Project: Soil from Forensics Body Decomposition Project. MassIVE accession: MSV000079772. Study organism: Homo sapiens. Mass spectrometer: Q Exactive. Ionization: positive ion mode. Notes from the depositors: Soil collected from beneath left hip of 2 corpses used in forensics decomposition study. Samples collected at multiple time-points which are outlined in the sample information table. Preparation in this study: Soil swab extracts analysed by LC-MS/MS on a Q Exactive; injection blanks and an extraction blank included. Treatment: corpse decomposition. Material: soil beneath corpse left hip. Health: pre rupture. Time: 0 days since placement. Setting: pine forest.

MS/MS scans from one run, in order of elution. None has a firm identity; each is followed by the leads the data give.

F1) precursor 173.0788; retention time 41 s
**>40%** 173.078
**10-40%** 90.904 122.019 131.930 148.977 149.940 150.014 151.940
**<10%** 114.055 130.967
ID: Best ion formula, uncertain: C6H14NaO4+. This spectrum alone may not be enough to confirm it. Some main peaks are unassigned, so the spectrum may be mixed.

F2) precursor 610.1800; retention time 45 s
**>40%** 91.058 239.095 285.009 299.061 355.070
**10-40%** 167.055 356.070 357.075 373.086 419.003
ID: Reads as siloxane background ion.

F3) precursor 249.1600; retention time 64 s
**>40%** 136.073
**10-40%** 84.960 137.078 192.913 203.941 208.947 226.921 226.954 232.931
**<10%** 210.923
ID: Ion formula C12H22N2NaO2+; adduct and structure open. Some main peaks are unassigned, so the spectrum may be mixed.

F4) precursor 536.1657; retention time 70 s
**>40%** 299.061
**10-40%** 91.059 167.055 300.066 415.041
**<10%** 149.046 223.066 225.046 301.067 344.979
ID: Reads as siloxane background ion.

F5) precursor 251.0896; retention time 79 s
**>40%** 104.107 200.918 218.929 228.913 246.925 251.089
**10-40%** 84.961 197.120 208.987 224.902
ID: Fragments with one fitting formula: 104.107 C5H14NO+.

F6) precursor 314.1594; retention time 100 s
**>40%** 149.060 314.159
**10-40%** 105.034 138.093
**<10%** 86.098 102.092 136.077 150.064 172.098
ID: Fragments with one fitting formula: 102.092 C5H12NO+, 86.098 C5H12N+.

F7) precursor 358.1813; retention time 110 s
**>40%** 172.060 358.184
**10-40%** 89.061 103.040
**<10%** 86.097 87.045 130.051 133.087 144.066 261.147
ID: Fragments with one fitting formula: 144.066 C6H10NO3+, 87.045 C4H7O2+, 86.097 C5H12N+. Candidate ion formulas, none certain: C15H29NNaO7+ 0.09.

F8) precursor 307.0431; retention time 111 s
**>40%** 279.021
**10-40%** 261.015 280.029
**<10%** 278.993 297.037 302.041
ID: Reads as metal adduct ion.

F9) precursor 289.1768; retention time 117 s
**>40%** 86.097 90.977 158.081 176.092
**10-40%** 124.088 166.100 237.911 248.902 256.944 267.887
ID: C13H25N2O5+; most likely C13H24N2O5 as [M+H]+. No structure assigned. Likely class: Carboxylic acids and derivatives.
Assigned peaks: 86.097: C5H12N+; 158.081: C7H12NO3+; 166.100: C10H14O2+•; 176.092: C7H14NO4+

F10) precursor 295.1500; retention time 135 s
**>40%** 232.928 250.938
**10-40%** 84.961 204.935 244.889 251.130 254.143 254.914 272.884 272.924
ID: No annotation.

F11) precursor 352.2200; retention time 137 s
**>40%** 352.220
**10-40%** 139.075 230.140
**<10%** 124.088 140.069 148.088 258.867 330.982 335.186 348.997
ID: C16H31N3NaO4+; most likely C16H31N3O4 as [M+Na]+. No structure assigned. Another ion of the same compound would help confirm this.
Assigned peaks: 139.075: C8H11O2+; 140.069: C5H11NNaO2+; 230.140: C11H20NO4+; 352.220: C16H31N3NaO4+ (precursor)

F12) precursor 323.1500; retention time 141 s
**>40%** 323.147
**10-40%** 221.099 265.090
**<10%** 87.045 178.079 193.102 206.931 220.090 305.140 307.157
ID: Losses from the precursor: H2O to 305.140. Fragments with one fitting formula: 87.045 C4H7O2+.

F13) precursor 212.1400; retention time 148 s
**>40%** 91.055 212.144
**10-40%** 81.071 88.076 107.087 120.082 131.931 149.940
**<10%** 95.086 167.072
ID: Fragments with one fitting formula: 107.087 C8H11+, 95.086 C7H11+, 91.055 C7H7+, 88.076 C4H10NO+, 81.071 C6H9+. Candidate ion formulas, none certain: C10H18N3O2+ 0.18.

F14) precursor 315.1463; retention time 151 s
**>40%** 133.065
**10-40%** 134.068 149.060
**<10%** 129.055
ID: Candidate ion formulas, none certain: C16H19N4O3+ 0.24.

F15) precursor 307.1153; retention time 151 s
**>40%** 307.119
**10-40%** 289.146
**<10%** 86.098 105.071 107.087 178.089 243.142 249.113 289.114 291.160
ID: Fragments with one fitting formula: 107.087 C8H11+, 105.071 C8H9+, 86.098 C5H12N+.

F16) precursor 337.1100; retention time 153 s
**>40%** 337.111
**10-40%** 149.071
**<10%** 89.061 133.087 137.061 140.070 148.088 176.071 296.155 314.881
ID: Fragments with one fitting formula: 137.061 C8H9O2+, 89.061 C4H9O2+.

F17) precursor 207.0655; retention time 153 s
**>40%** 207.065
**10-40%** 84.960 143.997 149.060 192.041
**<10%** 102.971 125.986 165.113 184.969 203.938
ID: Best ion formula, uncertain: C11H11O4+.

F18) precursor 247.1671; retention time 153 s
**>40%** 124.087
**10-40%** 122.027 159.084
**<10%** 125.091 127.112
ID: Best ion formula, uncertain: C12H19N6+. This spectrum alone may not be enough to confirm it.
Assigned peaks: 124.087: C6H10N3+

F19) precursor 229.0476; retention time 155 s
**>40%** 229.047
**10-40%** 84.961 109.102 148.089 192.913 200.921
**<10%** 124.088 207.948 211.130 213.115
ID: Unknown.

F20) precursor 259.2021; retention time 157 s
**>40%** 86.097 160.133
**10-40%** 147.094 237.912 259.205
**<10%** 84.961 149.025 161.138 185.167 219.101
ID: Fragments with one fitting formula: 86.097 C5H12N+. Candidate ion formulas, none certain: C13H27N2O3+ 0.36.

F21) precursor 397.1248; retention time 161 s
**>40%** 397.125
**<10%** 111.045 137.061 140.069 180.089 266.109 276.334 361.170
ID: Ion formula C20H22NaO7+; adduct and structure open. Another ion of the same compound would help confirm this.

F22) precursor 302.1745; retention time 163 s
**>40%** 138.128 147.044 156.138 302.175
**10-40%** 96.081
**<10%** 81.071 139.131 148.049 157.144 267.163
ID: Candidate ion formulas, none certain: C18H24NO3+ 0.84. Top candidate: [M+H]+ of C18H23NO3. If C18H24NO3+: fragment formulas: 156.138 C9H18NO+, 147.044 C9H7O2+, 138.128 C9H16N+, 96.081 C6H10N+, 81.071 C6H9+. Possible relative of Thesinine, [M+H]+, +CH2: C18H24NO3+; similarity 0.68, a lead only.

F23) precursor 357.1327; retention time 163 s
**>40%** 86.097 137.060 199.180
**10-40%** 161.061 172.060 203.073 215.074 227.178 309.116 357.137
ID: Fragments with one fitting formula: 86.097 C5H12N+.

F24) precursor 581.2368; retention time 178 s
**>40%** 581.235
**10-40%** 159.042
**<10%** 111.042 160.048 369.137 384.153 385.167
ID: [M+Na]+ of C30H38O10; best candidate, uncertain: COc1cc(CC(CO)C(CO)Cc2ccc(OC(CO)C(O)c3ccc(O)c(OC)c3)c(OC)c2)ccc1O. Likely class: Dibenzylbutane lignans.
Ranked candidates for C30H38O10 [M+Na]+: COc1cc(CC(CO)C(CO)Cc2ccc(OC(CO)C(O)c3ccc(O)c(OC)c3)c(OC)c2)ccc1O, p=0.52; not listed, p=0.48
Assigned peaks: 111.042: C4H8NaO2+; 159.042: C8H8NaO2+; 384.153: C20H25NaO6+•; 385.167: C22H25O6+; 581.235: C30H38NaO10+ (precursor)

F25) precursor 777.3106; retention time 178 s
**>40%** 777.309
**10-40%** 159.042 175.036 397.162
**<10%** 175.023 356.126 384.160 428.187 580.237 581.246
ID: C40H50NaO14+; most likely C40H50O14 as [M+Na]+. No structure assigned. This scan alone may not settle the call.
Ranked candidates for C40H50O14 [M+Na]+: COc1cc(C(O)C(CO)Oc2ccc(CC(CO)C(CO)Cc3ccc(OC(CO)C(O)c4ccc(O)c(OC)c4)c(OC)c3)cc2OC)ccc1O, p=0.32; not listed, p=0.68
Assigned peaks: 159.042: C8H8NaO2+; 175.023: C6H7O6+; 175.036: C8H8NaO3+; 777.309: C40H50NaO14+ (precursor)

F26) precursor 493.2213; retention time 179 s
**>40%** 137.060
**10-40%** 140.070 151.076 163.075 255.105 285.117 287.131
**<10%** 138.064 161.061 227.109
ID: Best ion formula, uncertain: C29H33O7+.
Assigned peaks: 137.060: C8H9O2+; 151.076: C9H11O2+; 161.061: C10H9O2+; 163.075: C10H11O2+

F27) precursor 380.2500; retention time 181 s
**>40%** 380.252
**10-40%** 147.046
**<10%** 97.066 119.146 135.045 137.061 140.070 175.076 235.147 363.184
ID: Best ion formula, uncertain: C18H35N3NaO4+. Another ion of the same compound would help confirm this.
Assigned peaks: 97.066: C6H9O+; 135.045: C8H7O2+; 137.061: C8H9O2+; 140.070: C7H10NO2+; 175.076: C11H11O2+; 380.252: C18H35N3NaO4+ (precursor)

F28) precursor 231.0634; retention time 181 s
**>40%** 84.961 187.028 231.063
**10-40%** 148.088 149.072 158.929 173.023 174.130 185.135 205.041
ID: No annotation.

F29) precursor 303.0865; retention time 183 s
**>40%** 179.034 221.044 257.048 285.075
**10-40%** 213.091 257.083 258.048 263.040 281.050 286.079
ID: Best ion formula, uncertain: C16H15O6+. Another ion of the same compound would help confirm this.
Assigned peaks: 179.034: C9H7O4+; 213.091: C14H13O2+ (C2H2O4 lost); 221.044: C11H9O5+ (C5H6O lost); 285.075: C16H13O5+ (H2O lost)

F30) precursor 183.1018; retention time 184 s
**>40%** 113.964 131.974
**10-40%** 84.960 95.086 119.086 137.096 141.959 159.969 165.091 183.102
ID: C10H15O3+; most likely C10H14O3 as [M+H]+. No structure assigned. Some main peaks are unassigned, so the spectrum may be mixed.

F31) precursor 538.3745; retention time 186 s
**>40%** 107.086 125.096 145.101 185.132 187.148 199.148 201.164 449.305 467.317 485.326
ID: Best ion formula, uncertain: C30H52NO7+.
Assigned peaks: 107.086: C8H11+; 125.096: C8H13O+; 145.101: C11H13+; 185.132: C14H17+; 187.148: C14H19+; 199.148: C15H19+; 201.164: C15H21+; 449.305: C30H41O3+ (H11NO4 lost); 467.317: C30H43O4+ (H9NO3 lost); 485.326: C30H45O5+ (2 H2O + NH3 lost)

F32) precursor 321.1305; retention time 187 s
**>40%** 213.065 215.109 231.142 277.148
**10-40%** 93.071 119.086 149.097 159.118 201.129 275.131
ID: Fragments with one fitting formula: 149.097 C10H13O+, 119.086 C9H11+, 93.071 C7H9+.

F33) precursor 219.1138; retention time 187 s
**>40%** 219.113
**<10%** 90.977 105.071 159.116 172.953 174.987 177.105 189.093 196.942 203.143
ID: No confident match or formula.

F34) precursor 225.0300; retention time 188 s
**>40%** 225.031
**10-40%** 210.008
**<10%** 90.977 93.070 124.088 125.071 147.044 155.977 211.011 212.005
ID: Fragments with one fitting formula: 93.070 C7H9+.
